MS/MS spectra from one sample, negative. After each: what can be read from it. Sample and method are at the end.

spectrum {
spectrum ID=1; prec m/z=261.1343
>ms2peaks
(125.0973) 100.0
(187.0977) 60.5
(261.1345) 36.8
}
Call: The ion is C12H21O6-. Estimated probability 0.99.
Assigned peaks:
- 125.0973 C8H13O-
- 187.0977 C9H15O4- (C3H6O2 lost)
- 261.1345 C12H21O6- (precursor)

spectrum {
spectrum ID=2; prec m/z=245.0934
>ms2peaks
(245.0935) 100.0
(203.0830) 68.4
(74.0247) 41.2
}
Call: Likely N-Acetyltryptophan, CC(=O)NC(Cc1c[nH]c2ccccc12)C(=O)O (C13H14N2O3, [M-H]-). Estimated probability 0.87.
Candidates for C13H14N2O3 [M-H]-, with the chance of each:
- N-Acetyltryptophan, CC(=O)NC(Cc1c[nH]c2ccccc12)C(=O)O 0.87
- something else 0.13
Assigned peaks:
- 74.0247 C2H4NO2- glycinate
- 203.0830 C11H11N2O2- (C2H2O lost)
- 245.0935 C13H13N2O3- (precursor)

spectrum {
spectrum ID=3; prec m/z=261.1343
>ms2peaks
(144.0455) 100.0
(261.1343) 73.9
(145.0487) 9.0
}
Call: Best ion formula, uncertain: C12H21O6-. Much of the strong signal is not assigned to this ion.

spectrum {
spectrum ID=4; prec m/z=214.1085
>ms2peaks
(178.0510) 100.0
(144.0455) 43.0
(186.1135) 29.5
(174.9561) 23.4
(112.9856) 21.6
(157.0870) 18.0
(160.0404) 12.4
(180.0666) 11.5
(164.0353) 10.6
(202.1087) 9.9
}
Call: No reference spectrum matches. No confident formula. Losses from the precursor: CO to 186.1135. Small ions: 157.0870 C8H13O3-.

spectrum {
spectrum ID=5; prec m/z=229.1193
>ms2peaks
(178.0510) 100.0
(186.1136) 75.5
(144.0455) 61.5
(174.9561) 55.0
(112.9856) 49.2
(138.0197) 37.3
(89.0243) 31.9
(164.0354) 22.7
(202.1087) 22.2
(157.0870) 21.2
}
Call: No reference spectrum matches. No confident formula. Losses from the precursor: HCN to 202.1087, HNCO to 186.1136. Small ions: 157.0870 C8H13O3-, 89.0243 C3H5O3-. Possible markers: 89.0243 (lactate).

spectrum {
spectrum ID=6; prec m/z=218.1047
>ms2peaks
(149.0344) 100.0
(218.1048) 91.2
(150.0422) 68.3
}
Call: Likely formula C10H13N5O ([M-H]-, ion C10H12N5O-). Estimated probability 0.96.
Candidates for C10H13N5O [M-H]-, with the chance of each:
- 8-oxo-isopentenyladenine, CC(C)=CCNc1ncnc2[nH]c(=O)[nH]c12 0.07
- 6-amino-3-(3-methylbut-2-enyl)-9H-purin-2-one, CC(C)=CCn1c(=O)nc(N)c2nc[nH]c21 0.06
- 2-amino-1-(2-methylidenebutyl)-7H-purin-6-one, C=C(CC)Cn1c(N)nc2nc[nH]c2c1=O 0.03
- something else 0.84
Assigned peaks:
- 149.0344 C5H3N5O-•
- 150.0422 C5H4N5O- (C5H8 lost)
- 218.1048 C10H12N5O- (precursor)

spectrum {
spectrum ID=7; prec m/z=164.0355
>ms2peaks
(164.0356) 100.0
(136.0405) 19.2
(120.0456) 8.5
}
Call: Likely formula C8H7NO3 ([M-H]-, ion C8H6NO3-). Estimated probability 0.98.
Candidates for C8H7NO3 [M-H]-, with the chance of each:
- 5-Pyridoxolactone, Cc1ncc2c(c1O)COC2=O 0.15
- 4-Pyridoxolactone, Cc1ncc2c(c1O)C(=O)OC2 0.08
- Formylanthranilic acid, O=CNc1ccccc1C(=O)O 0.08
- Isatinic acid, Nc1ccccc1C(=O)C(=O)O 0.04
- something else 0.65
Assigned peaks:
- 120.0456 C7H6NO- (CO2 lost)
- 136.0405 C7H6NO2- (CO lost)
- 164.0356 C8H6NO3- (precursor)

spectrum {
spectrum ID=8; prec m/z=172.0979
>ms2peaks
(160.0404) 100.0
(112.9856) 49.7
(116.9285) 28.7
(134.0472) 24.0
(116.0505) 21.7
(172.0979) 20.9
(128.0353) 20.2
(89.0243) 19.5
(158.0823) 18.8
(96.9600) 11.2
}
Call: Best ion formula, uncertain: C8H14NO3-. A better scan would help confirm this. Much of the strong signal is not assigned to this ion.

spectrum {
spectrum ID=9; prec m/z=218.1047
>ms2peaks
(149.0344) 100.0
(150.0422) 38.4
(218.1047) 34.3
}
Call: Likely formula C10H13N5O ([M-H]-, ion C10H12N5O-). Estimated probability 0.96.
Candidates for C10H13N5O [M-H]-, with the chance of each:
- 8-oxo-isopentenyladenine, CC(C)=CCNc1ncnc2[nH]c(=O)[nH]c12 0.07
- 6-amino-3-(3-methylbut-2-enyl)-9H-purin-2-one, CC(C)=CCn1c(=O)nc(N)c2nc[nH]c21 0.06
- 2-amino-1-(2-methylidenebutyl)-7H-purin-6-one, C=C(CC)Cn1c(N)nc2nc[nH]c2c1=O 0.03
- something else 0.84
Assigned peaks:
- 149.0344 C5H3N5O-•
- 150.0422 C5H4N5O- (C5H8 lost)
- 218.1047 C10H12N5O- (precursor)

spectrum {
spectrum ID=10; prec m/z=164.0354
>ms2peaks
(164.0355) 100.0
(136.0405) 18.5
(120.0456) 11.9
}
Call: Likely formula C8H7NO3 ([M-H]-, ion C8H6NO3-). Estimated probability 0.98.
Candidates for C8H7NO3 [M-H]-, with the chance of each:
- 5-Pyridoxolactone, Cc1ncc2c(c1O)COC2=O 0.15
- 4-Pyridoxolactone, Cc1ncc2c(c1O)C(=O)OC2 0.08
- Formylanthranilic acid, O=CNc1ccccc1C(=O)O 0.08
- Isatinic acid, Nc1ccccc1C(=O)C(=O)O 0.04
- something else 0.65
Assigned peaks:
- 120.0456 C7H6NO- (CO2 lost)
- 136.0405 C7H6NO2- (CO lost)
- 164.0355 C8H6NO3- (precursor)

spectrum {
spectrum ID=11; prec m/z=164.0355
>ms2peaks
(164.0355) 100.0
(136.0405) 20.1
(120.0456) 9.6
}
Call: Likely formula C8H7NO3 ([M-H]-, ion C8H6NO3-). Estimated probability 0.98.
Candidates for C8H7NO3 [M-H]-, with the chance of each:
- 5-Pyridoxolactone, Cc1ncc2c(c1O)COC2=O 0.15
- 4-Pyridoxolactone, Cc1ncc2c(c1O)C(=O)OC2 0.08
- Formylanthranilic acid, O=CNc1ccccc1C(=O)O 0.08
- Isatinic acid, Nc1ccccc1C(=O)C(=O)O 0.04
- something else 0.65
Assigned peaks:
- 120.0456 C7H6NO- (CO2 lost)
- 136.0405 C7H6NO2- (CO lost)
- 164.0355 C8H6NO3- (precursor)

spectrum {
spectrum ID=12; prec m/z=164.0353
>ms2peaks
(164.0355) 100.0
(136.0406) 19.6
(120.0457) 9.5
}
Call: Likely formula C8H7NO3 ([M-H]-, ion C8H6NO3-). Estimated probability 0.98.
Candidates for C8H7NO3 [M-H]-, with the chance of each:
- 5-Pyridoxolactone, Cc1ncc2c(c1O)COC2=O 0.15
- 4-Pyridoxolactone, Cc1ncc2c(c1O)C(=O)OC2 0.08
- Formylanthranilic acid, O=CNc1ccccc1C(=O)O 0.08
- Isatinic acid, Nc1ccccc1C(=O)C(=O)O 0.04
- something else 0.65
Assigned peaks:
- 120.0457 C7H6NO- (CO2 lost)
- 136.0406 C7H6NO2- (CO lost)
- 164.0355 C8H6NO3- (precursor)

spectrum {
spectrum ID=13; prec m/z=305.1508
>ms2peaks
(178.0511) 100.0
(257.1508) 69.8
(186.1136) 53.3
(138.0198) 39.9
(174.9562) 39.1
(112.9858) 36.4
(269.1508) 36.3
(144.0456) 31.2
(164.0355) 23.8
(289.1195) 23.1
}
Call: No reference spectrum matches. Candidate ion formulas, none certain: C16H21N2O4- (score 0.50, explains 81%). Top candidate: [M-H]- of C16H22N2O4. Assuming C16H21N2O4-: peaks explained: 289.1195 C15H17N2O4-, 186.1136 C9H16NO3-, 178.0511 C9H8NO3-, 164.0355 C8H6NO3-, 144.0456 C9H6NO-, 138.0198 C6H4NO3-.

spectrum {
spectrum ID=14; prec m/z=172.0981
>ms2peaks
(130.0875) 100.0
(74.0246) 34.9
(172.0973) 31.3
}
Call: Likely formula C8H15NO3 ([M-H]-, ion C8H14NO3-). Estimated probability 0.81.
Candidates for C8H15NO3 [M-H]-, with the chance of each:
- 6-Acetamidohexanoic acid, CC(=O)NCCCCCC(=O)O 0.04
- 2-[acetyl(tert-butyl)amino]acetic acid, CC(=O)N(CC(=O)O)C(C)(C)C 0.04
- N-acetyl-l-leucine, CC(=O)NC(CC(C)C)C(=O)O 0.03
- something else 0.89
Assigned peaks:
- 74.0246 C2H4NO2- (C6H10O lost)
- 130.0875 C6H12NO2- (C2H2O lost)
- 172.0973 C8H14NO3- (precursor)

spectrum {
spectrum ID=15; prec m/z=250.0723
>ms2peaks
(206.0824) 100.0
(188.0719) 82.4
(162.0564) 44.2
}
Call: Likely formula C12H13NO5 ([M-H]-, ion C12H12NO5-). Estimated probability 0.91.
Assigned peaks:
- 162.0564 C9H8NO2- (C3H4O3 lost)
- 188.0719 C11H10NO2- (CH2O3 lost)
- 206.0824 C11H12NO3- (CO2 lost)
